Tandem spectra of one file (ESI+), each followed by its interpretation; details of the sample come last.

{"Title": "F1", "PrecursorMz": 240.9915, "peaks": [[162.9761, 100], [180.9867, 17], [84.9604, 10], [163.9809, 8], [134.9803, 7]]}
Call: Likely inorganic or metal-containing ion. Eluted at 2.0 min.

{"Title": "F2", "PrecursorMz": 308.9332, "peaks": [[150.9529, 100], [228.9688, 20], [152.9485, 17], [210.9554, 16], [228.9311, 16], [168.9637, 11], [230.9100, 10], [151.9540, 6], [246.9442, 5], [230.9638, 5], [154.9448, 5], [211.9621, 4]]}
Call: Likely inorganic or metal-containing ion. Eluted at 3.5 min.

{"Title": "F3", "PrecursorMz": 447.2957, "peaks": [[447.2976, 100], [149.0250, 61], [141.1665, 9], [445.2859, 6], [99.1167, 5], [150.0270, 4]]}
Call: Low-mass fragments fit 141.1665 C10H21+, 99.1167 C7H15+. Eluted at 9.3 min.

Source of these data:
Organism or sample type: Desmonostoc sp.
Mass spectrometer: impact
Sample metadata: strain: Cc2 (strain 142); fraction: BA7
Title: Fractionation of strain 142 and 5
Accession: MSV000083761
